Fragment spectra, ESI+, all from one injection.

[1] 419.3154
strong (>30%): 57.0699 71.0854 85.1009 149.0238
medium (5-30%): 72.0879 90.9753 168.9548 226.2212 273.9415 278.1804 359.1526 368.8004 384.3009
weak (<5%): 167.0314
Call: Tentative formulas, best first: C26H43O4+ (53% of fragment height). If right, neutral C26H42O4, [M+H]+. Assuming C26H43O4+: fragment formulas: 149.0238 C8H5O3+, 85.1009 C6H13+, 71.0854 C5H11+, 57.0699 C4H9+. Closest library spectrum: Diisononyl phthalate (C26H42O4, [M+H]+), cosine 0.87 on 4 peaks; too weak to name it.

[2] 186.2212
strong (>30%): 130.1576 186.2202 [C12H28N+ precursor]
medium (5-30%): 41.0384 [C3H5+] 57.0699 [C4H9+] 74.0954 [C4H12N+] 128.1429 [C8H18N+ loss of C4H10]
weak (<5%): 145.0755
Call: Best ion formula, uncertain: C12H28N+. The call may need more than this one scan. Estimated probability 0.79.

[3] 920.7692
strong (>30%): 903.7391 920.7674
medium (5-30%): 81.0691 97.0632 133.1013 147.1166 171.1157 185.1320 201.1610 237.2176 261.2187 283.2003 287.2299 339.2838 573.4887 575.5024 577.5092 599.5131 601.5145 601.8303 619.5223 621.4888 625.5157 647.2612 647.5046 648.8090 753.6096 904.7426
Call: Ion formula C59H102NO6+; adduct and structure open.

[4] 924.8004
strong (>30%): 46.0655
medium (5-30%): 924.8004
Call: Best ion formula, uncertain: C59H106NO6+. Estimated probability 0.78.

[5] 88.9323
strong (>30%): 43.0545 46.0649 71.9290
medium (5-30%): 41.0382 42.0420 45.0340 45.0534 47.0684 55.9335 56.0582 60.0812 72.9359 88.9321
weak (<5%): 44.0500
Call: Probably not a sample metabolite as such: iron adduct ion, FeHO2+. Estimated probability 0.97.

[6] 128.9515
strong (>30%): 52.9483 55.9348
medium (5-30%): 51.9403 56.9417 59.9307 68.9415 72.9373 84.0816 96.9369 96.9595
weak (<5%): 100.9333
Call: Likely inorganic or metal-containing ion. Estimated probability 0.80.

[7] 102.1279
strong (>30%): 46.0653 [C2H8N+ loss of C4H8] 58.0649 [C3H8N+ loss of C3H8] 74.0964 [C4H12N+ loss of C2H4] 102.1271 [C6H16N+ precursor]
medium (5-30%): 41.0383 [C3H5+ loss of C3H11N] 44.0496 [C2H6N+ loss of C4H10] 57.0689 [C4H9+ loss of C2H7N] 72.0800 [C4H10N+ loss of C2H6]
Call: Likely Triethylamine, CCN(CC)CC (C6H15N, [M+H]+). Estimated probability 0.80.
Possible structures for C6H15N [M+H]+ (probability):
Triethylamine, CCN(CC)CC, p=0.80
none of these, p=0.20

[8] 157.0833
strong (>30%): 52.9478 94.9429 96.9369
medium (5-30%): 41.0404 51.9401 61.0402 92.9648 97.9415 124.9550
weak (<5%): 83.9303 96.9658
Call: Likely inorganic or metal-containing ion. Estimated probability 0.80.

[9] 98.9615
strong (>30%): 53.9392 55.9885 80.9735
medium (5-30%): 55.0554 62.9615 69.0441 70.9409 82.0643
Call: Likely inorganic or metal-containing ion. Estimated probability 0.80.

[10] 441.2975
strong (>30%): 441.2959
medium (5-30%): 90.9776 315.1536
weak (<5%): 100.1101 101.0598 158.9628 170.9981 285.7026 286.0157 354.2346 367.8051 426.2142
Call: Best ion formula, uncertain: C26H42NaO4+. The call may need more than this one scan.

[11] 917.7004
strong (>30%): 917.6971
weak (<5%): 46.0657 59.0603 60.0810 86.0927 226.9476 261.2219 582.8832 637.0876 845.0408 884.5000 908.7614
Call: Fragments with one fitting formula: 60.0810 C3H10N+, 59.0603 C2H7N2+, 46.0657 C2H8N+. No confident formula. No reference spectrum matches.

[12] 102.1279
strong (>30%): 46.0653 [C2H8N+ loss of C4H8] 58.0654 [C3H8N+ loss of C3H8] 74.0963 [C4H12N+ loss of C2H4] 102.1272 [C6H16N+ precursor]
medium (5-30%): 41.0387 [C3H5+ loss of C3H11N] 44.0490 [C2H6N+ loss of C4H10] 72.0813 [C4H10N+ loss of C2H6]
Call: Likely Triethylamine, CCN(CC)CC (C6H15N, [M+H]+). Estimated probability 0.80.
Possible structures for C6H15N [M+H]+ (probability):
Triethylamine, CCN(CC)CC, p=0.80
none of these, p=0.20

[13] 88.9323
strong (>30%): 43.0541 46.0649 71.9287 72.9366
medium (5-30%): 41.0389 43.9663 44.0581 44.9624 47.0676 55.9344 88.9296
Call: Probably not a sample metabolite as such: iron adduct ion, FeHO2+. Estimated probability 0.97.

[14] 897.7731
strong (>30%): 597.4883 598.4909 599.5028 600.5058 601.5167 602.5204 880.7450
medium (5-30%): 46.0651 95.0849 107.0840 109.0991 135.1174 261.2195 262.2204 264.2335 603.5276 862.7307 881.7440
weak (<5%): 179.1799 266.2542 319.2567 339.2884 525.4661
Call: Precursor loses NH3 to 880.7450. Fragments with one fitting formula: 95.0849 C7H11+, 46.0651 C2H8N+. No confident formula. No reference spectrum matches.

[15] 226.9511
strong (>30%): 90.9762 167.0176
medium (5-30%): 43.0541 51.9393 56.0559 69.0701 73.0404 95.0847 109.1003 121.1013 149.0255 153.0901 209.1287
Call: No confident formula. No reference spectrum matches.

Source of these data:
Organism or sample type: Homo sapiens
Instrument: 6545 Q-TOF LC/MS
Study: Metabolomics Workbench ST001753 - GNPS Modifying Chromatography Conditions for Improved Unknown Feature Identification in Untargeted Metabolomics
Keywords: GNPS
Accession: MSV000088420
